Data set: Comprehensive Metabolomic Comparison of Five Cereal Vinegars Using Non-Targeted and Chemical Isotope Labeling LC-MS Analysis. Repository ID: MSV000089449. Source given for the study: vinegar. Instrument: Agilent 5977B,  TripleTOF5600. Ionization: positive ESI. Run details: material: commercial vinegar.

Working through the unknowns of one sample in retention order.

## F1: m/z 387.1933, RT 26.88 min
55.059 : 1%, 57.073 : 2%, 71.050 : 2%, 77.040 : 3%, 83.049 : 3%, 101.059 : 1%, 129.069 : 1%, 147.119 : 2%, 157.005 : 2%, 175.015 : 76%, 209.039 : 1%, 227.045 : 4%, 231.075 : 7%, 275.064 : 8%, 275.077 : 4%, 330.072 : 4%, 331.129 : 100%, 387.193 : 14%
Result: Ion formula probably C21H27N2O5+. Estimated probability 0.75.
Peaks: 227.045 C12H7N2O3+ (loss of C9H20O2); 231.075 C12H11N2O3+ (loss of C9H16O2); 331.129 C17H19N2O5+ (loss of C4H8); 387.193 precursor

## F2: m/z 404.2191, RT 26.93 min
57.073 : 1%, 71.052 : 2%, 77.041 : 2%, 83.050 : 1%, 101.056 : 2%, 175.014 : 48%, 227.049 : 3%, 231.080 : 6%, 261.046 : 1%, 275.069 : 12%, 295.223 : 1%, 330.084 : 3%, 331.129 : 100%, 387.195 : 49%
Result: Reads as metal adduct ion. Estimated probability 0.57.

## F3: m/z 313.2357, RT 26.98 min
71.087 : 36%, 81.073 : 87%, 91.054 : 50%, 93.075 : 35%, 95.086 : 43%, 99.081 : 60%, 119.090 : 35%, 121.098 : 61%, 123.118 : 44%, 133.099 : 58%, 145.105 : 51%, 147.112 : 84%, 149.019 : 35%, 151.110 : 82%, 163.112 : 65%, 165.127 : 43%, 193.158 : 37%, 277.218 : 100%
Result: Low-mass fragments fit 95.086 C7H11+, 91.054 C7H7+, 71.087 C5H11+. Possible markers: 91.054 (benzyl or tropylium).

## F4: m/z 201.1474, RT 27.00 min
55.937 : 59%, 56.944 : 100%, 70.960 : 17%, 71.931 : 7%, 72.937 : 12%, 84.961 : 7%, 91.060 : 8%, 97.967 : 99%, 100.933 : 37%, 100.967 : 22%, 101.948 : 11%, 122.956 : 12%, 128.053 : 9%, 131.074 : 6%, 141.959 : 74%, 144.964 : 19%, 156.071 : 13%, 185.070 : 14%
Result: Reads as inorganic or metal-containing ion. Estimated probability 0.80.

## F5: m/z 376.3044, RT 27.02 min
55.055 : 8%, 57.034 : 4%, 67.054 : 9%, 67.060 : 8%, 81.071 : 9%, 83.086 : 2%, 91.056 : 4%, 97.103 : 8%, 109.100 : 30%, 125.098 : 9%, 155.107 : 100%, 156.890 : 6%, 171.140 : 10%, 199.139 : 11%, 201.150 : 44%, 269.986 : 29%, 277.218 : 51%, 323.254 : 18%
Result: Ion formula probably C20H42NO5+. Estimated probability 0.85.
Peaks: 55.055 C4H7+; 67.054 C5H7+; 81.071 C6H9+; 109.100 C8H13+; 155.107 C9H15O2+; 201.150 C11H21O3+ (loss of C9H21NO2); 277.218 C18H29O2+ (loss of C2H13NO3)

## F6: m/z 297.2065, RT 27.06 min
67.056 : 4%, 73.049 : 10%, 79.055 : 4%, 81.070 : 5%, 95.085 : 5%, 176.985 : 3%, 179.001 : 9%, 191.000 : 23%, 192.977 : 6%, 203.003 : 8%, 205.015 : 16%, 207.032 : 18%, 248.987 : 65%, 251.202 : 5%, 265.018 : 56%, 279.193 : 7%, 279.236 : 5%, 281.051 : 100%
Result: Reads as siloxane background ion. Estimated probability 0.95.

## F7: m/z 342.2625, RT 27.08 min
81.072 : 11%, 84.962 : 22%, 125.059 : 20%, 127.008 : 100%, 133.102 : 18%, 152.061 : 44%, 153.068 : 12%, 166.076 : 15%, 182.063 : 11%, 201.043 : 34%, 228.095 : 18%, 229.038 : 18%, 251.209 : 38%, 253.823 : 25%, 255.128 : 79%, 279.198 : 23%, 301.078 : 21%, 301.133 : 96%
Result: Low-mass fragments fit 133.102 C10H13+.

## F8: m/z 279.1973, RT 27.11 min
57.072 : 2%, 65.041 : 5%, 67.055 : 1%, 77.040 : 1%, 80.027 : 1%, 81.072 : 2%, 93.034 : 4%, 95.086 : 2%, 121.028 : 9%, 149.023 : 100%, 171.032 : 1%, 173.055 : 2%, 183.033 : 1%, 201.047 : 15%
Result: Ion C17H27O3+, likely [M+H]+ of C17H26O3; structure open.

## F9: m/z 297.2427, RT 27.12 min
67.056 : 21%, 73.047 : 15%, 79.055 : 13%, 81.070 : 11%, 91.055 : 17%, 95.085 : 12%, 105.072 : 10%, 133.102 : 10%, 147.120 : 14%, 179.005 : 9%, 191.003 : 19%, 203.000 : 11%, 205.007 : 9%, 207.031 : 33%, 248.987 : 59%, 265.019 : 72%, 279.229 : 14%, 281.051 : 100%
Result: Ion formula probably C18H33O3+. Much of the strong signal is not assigned to this ion.

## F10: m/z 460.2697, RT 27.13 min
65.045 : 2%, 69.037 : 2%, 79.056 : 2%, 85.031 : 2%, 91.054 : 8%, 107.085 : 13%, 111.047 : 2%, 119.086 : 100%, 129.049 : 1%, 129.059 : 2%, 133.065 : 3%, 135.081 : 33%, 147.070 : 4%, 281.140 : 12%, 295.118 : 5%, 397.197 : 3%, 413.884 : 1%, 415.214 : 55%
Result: Losses from the precursor: C2H7N to 415.214. Low-mass fragments fit 135.081 C9H11O+, 119.086 C9H11+, 91.054 C7H7+. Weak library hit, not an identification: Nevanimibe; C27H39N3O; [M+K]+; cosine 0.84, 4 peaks.

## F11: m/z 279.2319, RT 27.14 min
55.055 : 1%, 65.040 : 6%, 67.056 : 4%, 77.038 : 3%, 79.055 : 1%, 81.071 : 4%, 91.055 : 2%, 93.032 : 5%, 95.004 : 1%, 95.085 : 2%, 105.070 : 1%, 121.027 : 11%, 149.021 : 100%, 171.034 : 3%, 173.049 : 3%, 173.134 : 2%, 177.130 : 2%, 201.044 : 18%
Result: Ion formula probably C18H31O2+. Another ion of the same compound would help confirm this. Much of the strong signal is not assigned to this ion.

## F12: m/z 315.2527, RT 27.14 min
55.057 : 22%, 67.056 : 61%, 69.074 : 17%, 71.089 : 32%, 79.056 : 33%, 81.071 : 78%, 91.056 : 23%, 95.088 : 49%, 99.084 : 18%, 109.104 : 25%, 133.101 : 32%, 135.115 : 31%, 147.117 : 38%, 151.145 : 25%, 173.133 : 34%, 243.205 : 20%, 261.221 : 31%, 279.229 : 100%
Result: Ion formula probably C18H35O4+. Another ion of the same compound would help confirm this.

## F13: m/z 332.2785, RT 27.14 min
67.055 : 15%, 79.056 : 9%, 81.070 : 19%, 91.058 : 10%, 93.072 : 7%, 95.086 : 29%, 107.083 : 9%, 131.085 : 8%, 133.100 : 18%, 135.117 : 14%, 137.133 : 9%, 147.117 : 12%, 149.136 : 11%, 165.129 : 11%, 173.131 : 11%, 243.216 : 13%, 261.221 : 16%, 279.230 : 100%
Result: Ion formula probably C18H38NO4+. This scan alone may not settle the call.

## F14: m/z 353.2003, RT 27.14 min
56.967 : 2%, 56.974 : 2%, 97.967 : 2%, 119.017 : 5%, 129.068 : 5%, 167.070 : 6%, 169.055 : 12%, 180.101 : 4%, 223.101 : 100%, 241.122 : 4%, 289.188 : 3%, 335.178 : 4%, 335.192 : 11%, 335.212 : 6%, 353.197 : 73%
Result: Losses from the precursor: H2O to 335.192. Tentative formulas, best first: C17H29N4O2S+ 0.10.

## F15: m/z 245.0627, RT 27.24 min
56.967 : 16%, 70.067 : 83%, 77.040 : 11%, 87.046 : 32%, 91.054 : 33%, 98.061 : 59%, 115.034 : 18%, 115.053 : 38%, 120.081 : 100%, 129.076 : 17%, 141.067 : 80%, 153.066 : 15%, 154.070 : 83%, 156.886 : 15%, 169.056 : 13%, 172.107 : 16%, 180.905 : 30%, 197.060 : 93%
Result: Losses from the precursor: CH4S to 197.060. Low-mass fragments fit 91.054 C7H7+, 77.040 C6H5+. Possible markers: 91.054 (benzyl or tropylium).

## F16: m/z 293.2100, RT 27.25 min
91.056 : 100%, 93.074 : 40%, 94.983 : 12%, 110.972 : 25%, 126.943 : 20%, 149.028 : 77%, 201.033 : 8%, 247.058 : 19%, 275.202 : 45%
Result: Ion formula probably C18H29O3+. This spectrum alone may not be enough to confirm it.

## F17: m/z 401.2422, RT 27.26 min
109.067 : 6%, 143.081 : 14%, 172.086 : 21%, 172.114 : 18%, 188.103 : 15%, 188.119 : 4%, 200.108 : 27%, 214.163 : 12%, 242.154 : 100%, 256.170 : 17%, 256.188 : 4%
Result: Ion formula probably C23H33N2O4+. Estimated probability 0.54.
Peaks: 143.081 C6H11N2O2+; 200.108 C13H14NO+; 242.154 C16H20NO+ (loss of C7H13NO3); 256.170 C17H22NO+ (loss of C6H11NO3)

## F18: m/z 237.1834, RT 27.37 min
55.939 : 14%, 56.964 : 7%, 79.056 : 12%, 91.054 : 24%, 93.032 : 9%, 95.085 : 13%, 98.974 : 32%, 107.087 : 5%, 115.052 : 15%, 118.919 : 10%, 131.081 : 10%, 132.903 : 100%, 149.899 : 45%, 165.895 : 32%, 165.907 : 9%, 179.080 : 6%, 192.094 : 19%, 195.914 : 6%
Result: Low-mass fragments fit 95.085 C7H11+, 91.054 C7H7+. Possible markers: 91.054 (benzyl or tropylium).

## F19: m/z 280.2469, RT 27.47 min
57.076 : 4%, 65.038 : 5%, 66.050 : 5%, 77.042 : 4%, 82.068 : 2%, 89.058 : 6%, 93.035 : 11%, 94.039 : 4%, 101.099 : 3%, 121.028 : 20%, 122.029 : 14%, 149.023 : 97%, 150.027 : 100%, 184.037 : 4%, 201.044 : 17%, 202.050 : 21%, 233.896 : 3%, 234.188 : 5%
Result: Ion formula probably C14H34NO4+. Much of the strong signal is not assigned to this ion.

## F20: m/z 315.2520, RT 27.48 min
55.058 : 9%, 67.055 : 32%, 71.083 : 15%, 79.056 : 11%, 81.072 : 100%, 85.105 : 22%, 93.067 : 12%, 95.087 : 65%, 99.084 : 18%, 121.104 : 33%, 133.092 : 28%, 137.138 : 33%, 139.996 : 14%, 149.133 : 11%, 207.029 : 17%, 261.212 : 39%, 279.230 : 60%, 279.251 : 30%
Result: Composition C18H35O4+; not identified further.

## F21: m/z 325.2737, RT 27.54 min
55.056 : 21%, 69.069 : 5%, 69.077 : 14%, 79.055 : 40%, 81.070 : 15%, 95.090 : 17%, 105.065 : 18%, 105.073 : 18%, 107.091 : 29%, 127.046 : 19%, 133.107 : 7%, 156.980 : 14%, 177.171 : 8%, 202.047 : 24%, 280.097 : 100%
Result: Low-mass fragments fit 105.065 C3H9N2O2+, 81.070 C6H9+, 79.055 C6H7+.

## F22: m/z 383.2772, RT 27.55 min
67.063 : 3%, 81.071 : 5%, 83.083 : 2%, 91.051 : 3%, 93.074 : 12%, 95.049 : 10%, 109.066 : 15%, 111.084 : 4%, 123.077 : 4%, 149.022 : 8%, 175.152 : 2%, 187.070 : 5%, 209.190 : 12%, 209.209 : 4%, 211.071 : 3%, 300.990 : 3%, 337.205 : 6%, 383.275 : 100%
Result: Low-mass fragments fit 109.066 C7H9O+, 81.071 C6H9+.

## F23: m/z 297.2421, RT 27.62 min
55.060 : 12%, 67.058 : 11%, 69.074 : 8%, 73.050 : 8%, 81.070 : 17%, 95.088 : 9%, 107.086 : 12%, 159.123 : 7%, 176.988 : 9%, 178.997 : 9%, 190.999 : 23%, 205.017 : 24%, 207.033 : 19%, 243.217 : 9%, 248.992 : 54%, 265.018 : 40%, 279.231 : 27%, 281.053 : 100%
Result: Reads as siloxane background ion. This scan alone may not settle the call. Estimated probability 0.91.

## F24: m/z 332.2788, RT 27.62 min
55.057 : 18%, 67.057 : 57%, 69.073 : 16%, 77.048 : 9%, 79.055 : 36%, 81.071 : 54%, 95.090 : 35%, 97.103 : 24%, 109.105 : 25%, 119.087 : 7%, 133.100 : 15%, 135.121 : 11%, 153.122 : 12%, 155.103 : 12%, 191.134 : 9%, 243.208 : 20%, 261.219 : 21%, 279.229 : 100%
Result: Ion formula probably C18H38NO4+. Another ion of the same compound would help confirm this.

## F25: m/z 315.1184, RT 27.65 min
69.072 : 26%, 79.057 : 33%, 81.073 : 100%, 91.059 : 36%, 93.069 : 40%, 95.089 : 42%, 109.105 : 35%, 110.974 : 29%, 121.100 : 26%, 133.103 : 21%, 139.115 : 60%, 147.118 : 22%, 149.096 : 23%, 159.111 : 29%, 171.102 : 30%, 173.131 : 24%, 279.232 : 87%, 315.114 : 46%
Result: Low-mass fragments fit 147.118 C11H15+.
